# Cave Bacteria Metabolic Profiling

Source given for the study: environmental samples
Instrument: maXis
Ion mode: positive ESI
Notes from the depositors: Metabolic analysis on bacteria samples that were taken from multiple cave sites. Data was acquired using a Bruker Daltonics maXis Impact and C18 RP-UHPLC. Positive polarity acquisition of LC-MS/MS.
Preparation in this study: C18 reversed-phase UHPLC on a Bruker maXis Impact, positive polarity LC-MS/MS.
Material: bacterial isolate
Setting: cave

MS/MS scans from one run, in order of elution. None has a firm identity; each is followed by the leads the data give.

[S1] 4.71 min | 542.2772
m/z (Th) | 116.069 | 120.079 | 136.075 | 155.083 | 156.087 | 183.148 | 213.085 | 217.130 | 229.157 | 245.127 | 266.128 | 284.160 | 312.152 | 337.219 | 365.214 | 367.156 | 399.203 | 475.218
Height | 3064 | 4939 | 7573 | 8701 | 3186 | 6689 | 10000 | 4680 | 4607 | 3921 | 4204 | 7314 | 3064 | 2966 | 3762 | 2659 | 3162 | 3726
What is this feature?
By mass alone: 116.069 C5H10NO2+. Formula: undetermined. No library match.

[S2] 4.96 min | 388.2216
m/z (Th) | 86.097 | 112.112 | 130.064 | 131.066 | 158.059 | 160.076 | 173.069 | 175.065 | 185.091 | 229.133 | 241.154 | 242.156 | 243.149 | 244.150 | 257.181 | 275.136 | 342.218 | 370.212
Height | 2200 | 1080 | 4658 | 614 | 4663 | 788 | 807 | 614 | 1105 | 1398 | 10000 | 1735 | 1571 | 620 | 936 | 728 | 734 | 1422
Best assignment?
Tentative composition C21H30N3O4+. A better scan would help confirm this. Confidence 0.76.
Peaks: 370.212: C21H28N3O3+ (H2O lost); 342.218: C20H28N3O2+ (CH2O2 lost); 243.149: C15H19N2O+; 241.154: C12H21N2O3+; 229.133: C14H17N2O+; 185.091: C8H13N2O3+; 160.076: C10H10NO+; 158.059: C10H8NO+; 130.064: C9H8N+; 112.112: C7H14N+; 86.097: C5H12N+

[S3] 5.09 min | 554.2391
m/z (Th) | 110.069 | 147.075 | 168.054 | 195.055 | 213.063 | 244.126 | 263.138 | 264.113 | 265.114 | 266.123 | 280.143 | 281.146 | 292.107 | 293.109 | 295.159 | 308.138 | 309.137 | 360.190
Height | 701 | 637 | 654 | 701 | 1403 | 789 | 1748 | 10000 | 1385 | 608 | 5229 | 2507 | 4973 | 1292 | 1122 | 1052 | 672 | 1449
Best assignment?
Tentative composition C31H32N5O5+. Confidence 0.51.
Peaks: 360.190: C19H26N3O4+; 295.159: C17H19N4O+; 266.123: C11H16N5O3+; 264.113: C16H14N3O+; 263.138: C14H19N2O3+; 213.063: C7H9N4O4+; 195.055: C12H7N2O+

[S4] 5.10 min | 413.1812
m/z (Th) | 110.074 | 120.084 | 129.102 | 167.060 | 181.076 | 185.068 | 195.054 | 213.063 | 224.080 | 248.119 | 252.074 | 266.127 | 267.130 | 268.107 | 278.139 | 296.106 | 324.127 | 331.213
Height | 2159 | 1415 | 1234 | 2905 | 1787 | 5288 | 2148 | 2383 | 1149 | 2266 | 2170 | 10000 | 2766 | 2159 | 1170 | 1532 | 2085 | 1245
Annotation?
[M+H]+ of C21H24N4O5; a weak lead is CC(C)C(NC(=O)c1cc2c(cn1)[nH]c1ccccc12)C(=O)NC(C(=O)O)C(C)O or something close to it. A better scan would help confirm this. Confidence 0.69.
Peaks: 278.139: C15H20NO4+; 268.107: C15H14N3O2+; 266.127: C16H16N3O+; 248.119: C16H14N3+; 213.063: C7H9N4O4+; 195.054: C12H7N2O+; 181.076: C12H9N2+; 167.060: C11H7N2+; 129.102: C6H13N2O+
Structure candidates for C21H24N4O5 [M+H]+, most likely first: CC(C)C(NC(=O)c1cc2c(cn1)[nH]c1ccccc12)C(=O)NC(C(=O)O)C(C)O: 0.69; other: 0.31

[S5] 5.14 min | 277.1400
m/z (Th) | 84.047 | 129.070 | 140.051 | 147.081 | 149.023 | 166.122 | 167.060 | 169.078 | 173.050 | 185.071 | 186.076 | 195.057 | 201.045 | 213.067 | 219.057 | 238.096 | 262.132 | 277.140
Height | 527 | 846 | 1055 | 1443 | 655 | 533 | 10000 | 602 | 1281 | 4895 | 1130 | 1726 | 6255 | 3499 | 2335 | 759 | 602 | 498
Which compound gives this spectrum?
Tentative composition C14H22NaO4+. This ion alone may not settle the call. Some main peaks are unassigned, so the spectrum may be mixed.

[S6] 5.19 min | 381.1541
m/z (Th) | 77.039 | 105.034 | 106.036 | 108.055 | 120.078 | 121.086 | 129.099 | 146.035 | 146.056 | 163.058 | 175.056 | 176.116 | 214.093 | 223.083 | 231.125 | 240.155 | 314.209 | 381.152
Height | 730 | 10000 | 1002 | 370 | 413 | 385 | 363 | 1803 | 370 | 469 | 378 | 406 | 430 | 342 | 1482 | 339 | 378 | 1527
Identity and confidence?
Tentative composition C17H26NaO8+. This spectrum alone may not be enough to confirm it. Confidence 0.53.
Peaks: 381.152: C17H26NaO8+ precursor; 231.125: C11H19O5+; 105.034: C7H5O+; 77.039: C6H5+

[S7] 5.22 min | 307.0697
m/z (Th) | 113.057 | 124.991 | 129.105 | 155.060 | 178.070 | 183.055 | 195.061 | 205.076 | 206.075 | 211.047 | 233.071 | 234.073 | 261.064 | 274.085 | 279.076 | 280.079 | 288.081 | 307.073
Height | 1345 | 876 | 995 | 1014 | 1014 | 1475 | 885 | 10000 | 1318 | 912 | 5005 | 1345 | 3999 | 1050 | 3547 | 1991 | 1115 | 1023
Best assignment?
Ion C17H11N2O4+, likely [M+H]+ of C17H10N2O4; structure open. A better scan would help confirm this. Confidence 0.77.
Peaks: 307.073: C17H11N2O4+ precursor; 279.076: C16H11N2O3+ (CO lost); 261.064: C16H9N2O2+ (CH2O2 lost); 233.071: C15H9N2O+ (C2H2O3 lost); 205.076: C14H9N2+; 183.055: C11H7N2O+; 155.060: C10H7N2+
Structure candidates for C17H10N2O4 [M+H]+, most likely first: 2,3-bis(furan-2-yl)quinoxaline-6-carboxylic acid, O=C(O)c1ccc2nc(-c3ccco3)c(-c3ccco3)nc2c1: 0.28; other: 0.72

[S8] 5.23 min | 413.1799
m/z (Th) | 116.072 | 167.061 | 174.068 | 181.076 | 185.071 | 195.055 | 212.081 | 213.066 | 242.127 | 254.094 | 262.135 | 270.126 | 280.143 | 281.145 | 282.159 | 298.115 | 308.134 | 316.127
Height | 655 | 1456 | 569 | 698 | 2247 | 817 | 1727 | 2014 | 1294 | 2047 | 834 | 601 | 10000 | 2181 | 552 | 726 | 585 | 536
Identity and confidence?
Ion C21H25N4O5+, likely [M+H]+ of C21H24N4O5; structure open. A better scan would help confirm this. Confidence 0.73.
Peaks: 316.127: C16H18N3O4+ (C5H7NO lost); 298.115: C16H16N3O3+; 282.159: C17H20N3O+; 280.143: C17H18N3O+; 262.135: C17H16N3+; 213.066: C12H9N2O2+; 212.081: C12H10N3O+; 195.055: C12H7N2O+; 185.071: C11H9N2O+; 181.076: C12H9N2+; 167.061: C11H7N2+; 116.072: C5H10NO2+

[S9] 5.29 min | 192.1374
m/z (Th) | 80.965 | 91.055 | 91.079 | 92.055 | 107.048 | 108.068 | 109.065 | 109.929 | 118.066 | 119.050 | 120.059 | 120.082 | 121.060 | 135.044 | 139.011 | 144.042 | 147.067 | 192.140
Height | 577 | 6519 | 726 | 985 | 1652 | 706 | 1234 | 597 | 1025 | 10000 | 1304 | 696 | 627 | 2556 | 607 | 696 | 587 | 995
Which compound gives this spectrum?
Ion C12H18NO+, likely [M+H]+ of C12H17NO; structure open. A better scan would help confirm this. Confidence 0.84.
Peaks: 192.140: C12H18NO+ precursor; 120.082: C8H10N+ (C4H8O lost); 119.050: C8H7O+ (C4H11N lost); 118.066: C8H8N+ (C4H10O lost); 109.065: C7H9O+ (C5H9N lost); 107.048: C7H7O+ (C5H11N lost); 91.055: C7H7+
Structure candidates for C12H17NO [M+H]+, most likely first: DEET, CCN(CC)C(=O)c1cccc(C)c1: 0.21; other: 0.79

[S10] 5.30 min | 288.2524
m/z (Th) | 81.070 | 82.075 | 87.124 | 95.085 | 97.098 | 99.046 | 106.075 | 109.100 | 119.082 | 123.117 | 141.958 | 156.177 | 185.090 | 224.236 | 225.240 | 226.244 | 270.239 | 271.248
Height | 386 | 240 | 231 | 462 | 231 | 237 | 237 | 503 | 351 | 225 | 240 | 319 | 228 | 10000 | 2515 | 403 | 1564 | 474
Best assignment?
Ion formula C16H34NO3+; adduct and structure open. A better scan would help confirm this. Confidence 0.92.
Peaks: 224.236: C15H30N+ (CH2O2 + H2O lost); 109.100: C8H13+; 95.085: C7H11+

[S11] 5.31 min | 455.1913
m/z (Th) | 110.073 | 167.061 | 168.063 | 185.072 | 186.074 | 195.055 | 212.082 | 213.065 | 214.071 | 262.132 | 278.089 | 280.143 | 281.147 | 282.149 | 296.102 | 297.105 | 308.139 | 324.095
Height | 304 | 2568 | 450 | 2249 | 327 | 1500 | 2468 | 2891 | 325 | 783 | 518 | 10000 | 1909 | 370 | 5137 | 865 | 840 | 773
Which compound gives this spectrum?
Tentative composition C23H27N4O6+. Confidence 0.53.
Peaks: 324.095: C17H14N3O4+; 308.139: C18H18N3O2+; 296.102: C16H14N3O3+; 280.143: C17H18N3O+; 262.132: C17H16N3+; 213.065: C12H9N2O2+; 212.082: C12H10N3O+; 195.055: C12H7N2O+; 185.072: C11H9N2O+; 167.061: C11H7N2+

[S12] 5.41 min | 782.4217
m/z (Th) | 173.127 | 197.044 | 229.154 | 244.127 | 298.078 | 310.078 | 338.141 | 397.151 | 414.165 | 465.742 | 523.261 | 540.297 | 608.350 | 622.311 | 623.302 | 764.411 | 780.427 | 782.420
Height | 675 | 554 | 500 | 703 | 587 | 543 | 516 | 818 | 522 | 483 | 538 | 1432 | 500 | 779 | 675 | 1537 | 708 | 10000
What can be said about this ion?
Mass differences fit H2O to 764.411. Formula: undetermined. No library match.

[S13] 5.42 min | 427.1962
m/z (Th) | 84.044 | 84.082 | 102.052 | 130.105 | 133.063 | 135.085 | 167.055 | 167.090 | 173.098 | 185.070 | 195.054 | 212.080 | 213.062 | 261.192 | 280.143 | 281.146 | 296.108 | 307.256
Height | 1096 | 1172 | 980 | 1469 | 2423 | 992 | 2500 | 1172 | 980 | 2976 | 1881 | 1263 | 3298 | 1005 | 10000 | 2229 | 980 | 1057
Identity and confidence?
Ion C22H27N4O5+, likely [M+H]+ of C22H26N4O5; structure open. Likely class: Carboxylic acids and derivatives. A better scan would help confirm this. Confidence 0.89.
Peaks: 296.108: C21H14NO+; 280.143: C17H18N3O+; 213.062: C7H9N4O4+; 212.080: C12H10N3O+; 185.070: C11H9N2O+; 173.098: C12H13O+; 167.090: C6H15O5+; 167.055: C6H7N4O2+; 84.082: C5H10N+; 84.044: C4H6NO+
Structure candidates for C22H26N4O5 [M+H]+, most likely first: CC(C)CC(NC(=O)c1cc2c(cn1)[nH]c1ccccc12)C(=O)NC(C(=O)O)C(C)O: 0.28; CCC(C)C(NC(=O)c1cc2c(cn1)[nH]c1ccccc12)C(=O)NC(C(=O)O)C(C)O: 0.24; other: 0.48

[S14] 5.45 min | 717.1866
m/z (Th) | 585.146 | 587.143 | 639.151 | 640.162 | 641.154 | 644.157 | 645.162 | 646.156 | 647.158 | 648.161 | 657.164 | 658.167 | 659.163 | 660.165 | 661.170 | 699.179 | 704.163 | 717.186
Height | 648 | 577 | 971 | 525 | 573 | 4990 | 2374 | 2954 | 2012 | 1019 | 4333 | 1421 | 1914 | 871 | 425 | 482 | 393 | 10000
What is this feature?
Mass differences fit C2H4O2 to 657.164, C5H8O4 to 585.146. Formula: undetermined. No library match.

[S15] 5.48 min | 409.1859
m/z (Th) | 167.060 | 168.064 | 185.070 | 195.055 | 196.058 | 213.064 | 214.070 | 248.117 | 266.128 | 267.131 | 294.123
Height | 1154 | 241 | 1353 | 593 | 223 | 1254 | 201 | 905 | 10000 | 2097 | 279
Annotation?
[M+H]+ of C22H24N4O4; a weak lead is CC(C)C(NC(=O)c1cc2c(cn1)[nH]c1ccccc12)C(=O)N1CCCC1C(=O)O or something close to it. Confidence 0.63.
Peaks: 266.128: C16H16N3O+; 248.117: C16H14N3+; 195.055: C12H7N2O+; 185.070: C11H9N2O+; 167.060: C11H7N2+
Structure candidates for C22H24N4O4 [M+H]+, most likely first: CC(C)C(NC(=O)c1cc2c(cn1)[nH]c1ccccc12)C(=O)N1CCCC1C(=O)O: 0.63; other: 0.37

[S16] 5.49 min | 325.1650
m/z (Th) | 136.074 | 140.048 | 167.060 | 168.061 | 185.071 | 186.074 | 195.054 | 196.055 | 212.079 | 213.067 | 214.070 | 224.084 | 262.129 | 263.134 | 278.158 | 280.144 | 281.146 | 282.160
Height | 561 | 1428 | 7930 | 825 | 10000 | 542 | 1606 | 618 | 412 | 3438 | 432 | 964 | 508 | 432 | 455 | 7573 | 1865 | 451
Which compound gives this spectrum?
Ion C18H21N4O2+, likely [M+H]+ of C18H20N4O2; structure open. Confidence 0.82.
Peaks: 282.160: C17H20N3O+ (HNCO lost); 280.144: C17H18N3O+ (CH3NO lost); 224.084: C13H10N3O+; 213.067: C12H9N2O2+; 195.054: C12H7N2O+; 185.071: C11H9N2O+; 167.060: C11H7N2+; 140.048: C10H6N+

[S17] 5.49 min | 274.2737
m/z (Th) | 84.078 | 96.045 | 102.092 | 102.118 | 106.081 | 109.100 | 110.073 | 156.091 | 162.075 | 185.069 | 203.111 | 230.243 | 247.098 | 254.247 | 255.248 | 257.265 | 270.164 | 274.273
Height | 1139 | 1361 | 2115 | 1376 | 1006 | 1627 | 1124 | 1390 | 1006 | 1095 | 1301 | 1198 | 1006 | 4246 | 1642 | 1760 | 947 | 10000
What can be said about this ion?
Tentative composition C16H36NO2+.

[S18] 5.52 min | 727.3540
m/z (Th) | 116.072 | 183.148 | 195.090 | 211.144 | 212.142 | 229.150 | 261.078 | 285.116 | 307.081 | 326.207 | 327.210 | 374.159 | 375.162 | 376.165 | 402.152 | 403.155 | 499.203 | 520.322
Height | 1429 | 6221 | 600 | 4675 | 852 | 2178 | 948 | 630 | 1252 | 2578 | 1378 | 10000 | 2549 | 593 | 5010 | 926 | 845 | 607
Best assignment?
By mass alone: 116.072 C5H10NO2+. Formula: undetermined. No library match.

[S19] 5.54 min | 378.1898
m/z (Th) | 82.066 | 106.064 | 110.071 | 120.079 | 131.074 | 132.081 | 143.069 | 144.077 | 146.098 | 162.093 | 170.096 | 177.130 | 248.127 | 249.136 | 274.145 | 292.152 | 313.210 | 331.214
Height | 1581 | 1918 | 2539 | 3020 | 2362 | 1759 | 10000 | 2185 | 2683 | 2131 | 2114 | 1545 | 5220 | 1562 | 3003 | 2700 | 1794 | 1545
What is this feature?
Ion C20H28NO6+, likely [M+H]+ of C20H27NO6; structure open. Confidence 0.80.
Peaks: 292.152: C16H22NO4+ (C4H6O2 lost); 274.145: C16H20NO3+; 248.127: C14H18NO3+; 170.096: C12H12N+; 146.098: C10H12N+; 143.069: C7H11O3+; 132.081: C9H10N+; 120.079: C8H10N+; 106.064: C7H8N+; 82.066: C5H8N+
Structure candidates for C20H27NO6 [M+H]+, most likely first: C=C(C)C(=O)OCC(O)CN(CC(O)COC(=O)C(=C)C)c1ccccc1: 0.38; other: 0.62

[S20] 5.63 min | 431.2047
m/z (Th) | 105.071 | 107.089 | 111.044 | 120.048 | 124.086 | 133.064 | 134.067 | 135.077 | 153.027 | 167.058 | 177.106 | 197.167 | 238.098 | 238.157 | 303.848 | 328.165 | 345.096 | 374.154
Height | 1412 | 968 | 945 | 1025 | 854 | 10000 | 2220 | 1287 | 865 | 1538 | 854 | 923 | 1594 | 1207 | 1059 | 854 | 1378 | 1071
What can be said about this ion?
Tentative composition C24H31O7+. A better scan would help confirm this. Confidence 0.77.
Peaks: 345.096: C18H17O7+ (C6H14 lost); 133.064: C9H9O+; 111.044: C6H7O2+; 105.071: C8H9+

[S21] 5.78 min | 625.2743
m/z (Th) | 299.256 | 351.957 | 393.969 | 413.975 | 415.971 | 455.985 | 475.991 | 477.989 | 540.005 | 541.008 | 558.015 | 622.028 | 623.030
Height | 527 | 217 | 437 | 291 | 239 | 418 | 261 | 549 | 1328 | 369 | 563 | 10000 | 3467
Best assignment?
Tentative composition C24H51O14P2+. A better scan would help confirm this. Some main peaks are unassigned, so the spectrum may be mixed.

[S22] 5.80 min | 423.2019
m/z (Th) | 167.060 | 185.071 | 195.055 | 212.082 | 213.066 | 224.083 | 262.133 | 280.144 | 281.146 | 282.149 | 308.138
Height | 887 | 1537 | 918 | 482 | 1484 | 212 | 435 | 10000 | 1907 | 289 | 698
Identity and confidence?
[M+H]+ of C23H26N4O4; a weak lead is CC(C)CC(NC(=O)c1cc2c(cn1)[nH]c1ccccc12)C(=O)N1CCCC1C(=O)O or something close to it. Likely class: Carboxylic acids and derivatives. Confidence 0.67.
Peaks: 308.138: C18H18N3O2+; 280.144: C17H18N3O+; 262.133: C17H16N3+; 213.066: C12H9N2O2+; 212.082: C12H10N3O+; 195.055: C12H7N2O+; 185.071: C11H9N2O+; 167.060: C11H7N2+
Structure candidates for C23H26N4O4 [M+H]+, most likely first: CC(C)CC(NC(=O)c1cc2c(cn1)[nH]c1ccccc12)C(=O)N1CCCC1C(=O)O: 0.67; CCC(C)C(NC(=O)c1cc2c(cn1)[nH]c1ccccc12)C(=O)N1CCCC1C(=O)O: 0.06; other: 0.27

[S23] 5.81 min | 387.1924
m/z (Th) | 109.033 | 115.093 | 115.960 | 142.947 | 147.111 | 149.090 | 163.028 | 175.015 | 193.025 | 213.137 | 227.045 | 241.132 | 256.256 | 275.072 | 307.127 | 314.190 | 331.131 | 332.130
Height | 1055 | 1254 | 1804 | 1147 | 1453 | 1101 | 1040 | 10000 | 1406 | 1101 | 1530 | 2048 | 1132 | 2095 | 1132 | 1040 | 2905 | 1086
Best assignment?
Ion C21H27N2O5+, likely [M+H]+ of C21H26N2O5; structure open. A better scan would help confirm this. Confidence 0.76.
Peaks: 331.131: C17H19N2O5+ (C4H8 lost); 307.127: C15H19N2O5+ (C6H8 lost); 241.132: C15H17N2O+; 227.045: C12H7N2O3+; 193.025: C8H5N2O4+; 147.111: C6H15N2O2+

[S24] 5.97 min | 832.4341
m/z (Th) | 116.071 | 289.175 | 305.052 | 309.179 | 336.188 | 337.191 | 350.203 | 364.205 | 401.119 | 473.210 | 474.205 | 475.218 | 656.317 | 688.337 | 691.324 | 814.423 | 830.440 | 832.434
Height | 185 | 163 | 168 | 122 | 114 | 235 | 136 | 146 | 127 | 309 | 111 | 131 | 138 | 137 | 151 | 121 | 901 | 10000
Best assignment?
Mass differences fit H2O to 814.423. By mass alone: 116.071 C5H10NO2+. Formula: undetermined. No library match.

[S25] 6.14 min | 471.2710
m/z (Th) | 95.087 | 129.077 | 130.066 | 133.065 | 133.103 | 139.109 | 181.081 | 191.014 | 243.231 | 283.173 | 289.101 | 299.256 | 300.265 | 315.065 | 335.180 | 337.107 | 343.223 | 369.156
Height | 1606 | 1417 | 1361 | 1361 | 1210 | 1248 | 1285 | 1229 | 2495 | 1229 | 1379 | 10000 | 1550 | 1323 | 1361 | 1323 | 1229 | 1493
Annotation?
Tentative composition C21H44O9P+. A better scan would help confirm this. Some main peaks are unassigned, so the spectrum may be mixed.
